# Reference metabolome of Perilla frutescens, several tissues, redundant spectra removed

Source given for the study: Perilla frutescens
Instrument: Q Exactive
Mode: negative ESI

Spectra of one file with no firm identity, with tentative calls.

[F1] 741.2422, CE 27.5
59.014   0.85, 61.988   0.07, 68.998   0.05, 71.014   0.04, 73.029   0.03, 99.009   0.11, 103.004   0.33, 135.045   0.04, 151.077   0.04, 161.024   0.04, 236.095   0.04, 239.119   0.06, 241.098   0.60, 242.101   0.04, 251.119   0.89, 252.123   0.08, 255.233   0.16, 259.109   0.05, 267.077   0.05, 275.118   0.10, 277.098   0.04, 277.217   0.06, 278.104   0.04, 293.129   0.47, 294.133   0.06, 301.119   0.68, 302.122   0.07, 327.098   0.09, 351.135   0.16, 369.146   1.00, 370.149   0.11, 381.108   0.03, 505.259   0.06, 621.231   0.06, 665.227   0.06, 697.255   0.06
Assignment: Fragments with one fitting formula: 103.004 C3H3O4-, 99.009 C4H3O3-, 59.014 C2H3O2-.

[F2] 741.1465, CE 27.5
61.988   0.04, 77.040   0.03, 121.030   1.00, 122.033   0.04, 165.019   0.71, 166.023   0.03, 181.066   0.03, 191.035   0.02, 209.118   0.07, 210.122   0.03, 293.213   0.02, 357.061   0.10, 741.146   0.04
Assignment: Peaks explained: 357.061 C18H13O8-, 165.019 C8H5O4-, 121.030 C7H5O2-. Tentatively O=C(O)c1ccc(C(=O)OCCOC(=O)c2ccc(C(=O)OCCOC(=O)c3ccc(C(=O)OCCOC(=O)c4ccc(C(=O)O)cc4)cc3)cc2)cc1 (C38H30O16, [M-H]-).
Structure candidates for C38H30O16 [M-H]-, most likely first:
  56% O=C(O)c1ccc(C(=O)OCCOC(=O)c2ccc(C(=O)OCCOC(=O)c3ccc(C(=O)OCCOC(=O)c4ccc(C(=O)O)cc4)cc3)cc2)cc1
  3% O=C(O)c1cccc(C(=O)OCCOC(=O)c2cccc(C(=O)OCCOC(=O)c3cccc(C(=O)OCCOC(=O)c4cccc(C(=O)O)c4)c3)c2)c1 (in silico)
  41% not listed

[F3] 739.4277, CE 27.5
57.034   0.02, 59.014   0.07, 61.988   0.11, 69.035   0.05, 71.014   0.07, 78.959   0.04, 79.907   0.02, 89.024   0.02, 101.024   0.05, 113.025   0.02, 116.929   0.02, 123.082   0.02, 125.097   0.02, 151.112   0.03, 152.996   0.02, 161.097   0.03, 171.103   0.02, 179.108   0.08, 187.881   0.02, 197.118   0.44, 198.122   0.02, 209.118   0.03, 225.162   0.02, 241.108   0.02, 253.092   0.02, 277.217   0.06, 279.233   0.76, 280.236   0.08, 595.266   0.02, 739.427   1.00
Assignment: Fragments with one fitting formula: 71.014 C3H3O2-, 69.035 C4H5O-, 59.014 C2H3O2-.

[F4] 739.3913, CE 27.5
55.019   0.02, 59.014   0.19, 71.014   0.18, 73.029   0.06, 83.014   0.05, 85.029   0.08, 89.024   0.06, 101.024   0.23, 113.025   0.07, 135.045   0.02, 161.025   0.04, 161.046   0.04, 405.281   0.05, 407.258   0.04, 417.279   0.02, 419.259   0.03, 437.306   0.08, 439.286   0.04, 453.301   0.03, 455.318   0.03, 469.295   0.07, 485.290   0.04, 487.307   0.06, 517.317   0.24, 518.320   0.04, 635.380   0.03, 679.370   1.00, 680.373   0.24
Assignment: Fragments with one fitting formula: 101.024 C4H5O3-, 71.014 C3H3O2-, 59.014 C2H3O2-.

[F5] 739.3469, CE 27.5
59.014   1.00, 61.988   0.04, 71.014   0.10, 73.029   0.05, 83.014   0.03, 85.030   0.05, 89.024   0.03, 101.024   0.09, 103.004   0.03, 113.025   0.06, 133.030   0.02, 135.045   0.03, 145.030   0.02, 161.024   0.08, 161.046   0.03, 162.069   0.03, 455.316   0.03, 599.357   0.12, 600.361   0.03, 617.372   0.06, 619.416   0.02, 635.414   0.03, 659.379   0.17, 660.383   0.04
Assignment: Fragments with one fitting formula: 101.024 C4H5O3-, 71.014 C3H3O2-, 59.014 C2H3O2-.

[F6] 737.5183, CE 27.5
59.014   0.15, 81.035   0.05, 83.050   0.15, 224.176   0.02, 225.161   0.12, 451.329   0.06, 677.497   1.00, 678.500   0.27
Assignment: Fragments with one fitting formula: 83.050 C5H7O-, 81.035 C5H5O-, 59.014 C2H3O2-.

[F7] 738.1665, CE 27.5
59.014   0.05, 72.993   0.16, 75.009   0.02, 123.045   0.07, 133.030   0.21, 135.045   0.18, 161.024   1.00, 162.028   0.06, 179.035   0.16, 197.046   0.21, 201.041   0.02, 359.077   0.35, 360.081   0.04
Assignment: Fragments with one fitting formula: 123.045 C7H7O2-, 72.993 C2HO3-. Ranked ion formulas (unconfirmed): C35H32NO17- (score 0.15, explains 89%).

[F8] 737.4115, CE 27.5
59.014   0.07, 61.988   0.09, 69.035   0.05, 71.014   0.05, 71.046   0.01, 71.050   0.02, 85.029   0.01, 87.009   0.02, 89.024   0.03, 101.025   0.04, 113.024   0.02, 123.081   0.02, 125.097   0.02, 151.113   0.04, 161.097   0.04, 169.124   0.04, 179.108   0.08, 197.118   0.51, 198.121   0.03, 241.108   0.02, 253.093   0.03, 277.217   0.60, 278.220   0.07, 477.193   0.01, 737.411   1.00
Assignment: Assigned ions: 277.217 C18H29O2-, 197.118 C11H17O3-, 179.108 C11H15O2-, 71.014 C3H3O2-, 69.035 C4H5O-, 59.014 C2H3O2-. Best ion formula, uncertain: C39H61O13-.

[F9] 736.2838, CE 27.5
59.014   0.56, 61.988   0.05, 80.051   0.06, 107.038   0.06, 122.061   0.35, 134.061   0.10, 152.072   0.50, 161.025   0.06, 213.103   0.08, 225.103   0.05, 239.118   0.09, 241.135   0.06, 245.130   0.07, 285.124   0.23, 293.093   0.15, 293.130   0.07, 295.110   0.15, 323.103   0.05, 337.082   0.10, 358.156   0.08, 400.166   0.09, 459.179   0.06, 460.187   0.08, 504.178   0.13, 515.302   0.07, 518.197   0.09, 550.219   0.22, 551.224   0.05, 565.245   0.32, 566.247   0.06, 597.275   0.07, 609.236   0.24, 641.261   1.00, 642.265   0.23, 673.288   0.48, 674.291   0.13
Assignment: Fragments with one fitting formula: 152.072 C8H10NO2-, 122.061 C7H8NO-, 59.014 C2H3O2-.

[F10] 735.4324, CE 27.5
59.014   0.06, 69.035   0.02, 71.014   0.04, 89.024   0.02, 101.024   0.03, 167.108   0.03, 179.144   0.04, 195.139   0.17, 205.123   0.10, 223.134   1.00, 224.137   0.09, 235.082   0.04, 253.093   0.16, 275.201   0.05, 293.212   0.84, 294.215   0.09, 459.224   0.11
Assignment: Fragment formulas: 293.212 C18H29O3-, 223.134 C13H19O3-, 195.139 C12H19O2-. Best ion formula, uncertain: C40H63O12-.

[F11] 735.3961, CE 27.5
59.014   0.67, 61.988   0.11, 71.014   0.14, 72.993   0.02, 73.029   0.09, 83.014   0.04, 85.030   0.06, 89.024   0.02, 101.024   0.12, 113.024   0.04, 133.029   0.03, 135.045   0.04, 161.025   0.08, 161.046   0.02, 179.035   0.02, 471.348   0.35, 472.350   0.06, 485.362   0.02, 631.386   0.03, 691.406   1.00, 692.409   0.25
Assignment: Peaks explained: 691.406 C38H59O11-, 59.014 C2H3O2-. Best ion formula, uncertain: C39H59O13-.

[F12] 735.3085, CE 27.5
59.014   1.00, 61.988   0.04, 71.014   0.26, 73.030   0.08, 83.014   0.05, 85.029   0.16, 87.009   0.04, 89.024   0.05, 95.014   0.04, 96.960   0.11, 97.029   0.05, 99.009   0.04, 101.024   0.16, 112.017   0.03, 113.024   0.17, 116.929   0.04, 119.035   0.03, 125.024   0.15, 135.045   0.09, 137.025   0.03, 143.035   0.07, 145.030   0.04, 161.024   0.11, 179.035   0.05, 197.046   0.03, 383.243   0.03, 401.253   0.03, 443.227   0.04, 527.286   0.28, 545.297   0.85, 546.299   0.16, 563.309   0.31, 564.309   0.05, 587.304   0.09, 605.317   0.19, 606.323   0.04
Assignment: Fragments: 563.309 C27H47O12-, 545.297 C27H45O11-, 59.014 C2H3O2-. Best ion formula, uncertain: C33H51O18-.

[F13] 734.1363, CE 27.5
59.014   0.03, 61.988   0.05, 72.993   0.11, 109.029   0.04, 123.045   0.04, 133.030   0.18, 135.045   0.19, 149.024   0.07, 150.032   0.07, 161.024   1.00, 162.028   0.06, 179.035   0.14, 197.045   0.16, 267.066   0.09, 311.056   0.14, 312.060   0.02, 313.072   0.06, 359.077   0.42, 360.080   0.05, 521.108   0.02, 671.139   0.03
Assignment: Ranked ion formulas (unconfirmed): C35H28NO17- (score 0.57, explains 91%). The first would be C35H29NO17 as [M-H]-. If C35H28NO17-: fragments: 359.077 C18H15O8-, 311.056 C17H11O6-, 197.045 C9H9O5-, 161.024 C9H5O3-, 135.045 C8H7O2-, 133.030 C8H5O2-.

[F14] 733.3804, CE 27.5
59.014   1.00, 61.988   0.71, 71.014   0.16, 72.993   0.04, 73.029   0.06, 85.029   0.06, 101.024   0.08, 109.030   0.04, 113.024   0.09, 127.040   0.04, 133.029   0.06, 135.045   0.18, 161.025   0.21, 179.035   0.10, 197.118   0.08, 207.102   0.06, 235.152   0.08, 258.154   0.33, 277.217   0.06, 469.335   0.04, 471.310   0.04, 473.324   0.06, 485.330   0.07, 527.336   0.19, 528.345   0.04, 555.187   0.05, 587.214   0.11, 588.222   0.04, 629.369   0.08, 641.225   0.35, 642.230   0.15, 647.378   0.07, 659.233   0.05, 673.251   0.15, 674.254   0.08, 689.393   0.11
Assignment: Mass differences fit CO2 to 689.393. Fragments: 161.025 C9H5O3-, 59.014 C2H3O2-. Best ion formula, uncertain: C39H57O13-.

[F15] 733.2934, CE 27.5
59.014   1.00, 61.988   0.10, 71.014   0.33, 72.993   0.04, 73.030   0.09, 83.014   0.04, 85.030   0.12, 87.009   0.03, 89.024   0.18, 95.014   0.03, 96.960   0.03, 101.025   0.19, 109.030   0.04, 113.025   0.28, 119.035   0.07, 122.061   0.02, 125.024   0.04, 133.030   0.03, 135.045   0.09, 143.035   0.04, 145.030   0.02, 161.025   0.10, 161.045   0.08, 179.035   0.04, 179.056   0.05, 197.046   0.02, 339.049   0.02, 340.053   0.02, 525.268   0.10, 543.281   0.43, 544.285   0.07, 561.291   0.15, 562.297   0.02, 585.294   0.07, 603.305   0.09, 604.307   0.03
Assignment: Main product ions: 543.281 C27H43O11-, 59.014 C2H3O2-. Best ion formula, uncertain: C33H49O18-.

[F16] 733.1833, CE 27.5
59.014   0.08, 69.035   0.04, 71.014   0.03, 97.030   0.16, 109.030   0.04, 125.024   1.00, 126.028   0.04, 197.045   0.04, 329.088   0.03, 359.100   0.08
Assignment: Fragment formulas: 125.024 C6H5O3-, 97.030 C5H5O2-, 59.014 C2H3O2-. Best ion formula, uncertain: C30H37O21-.
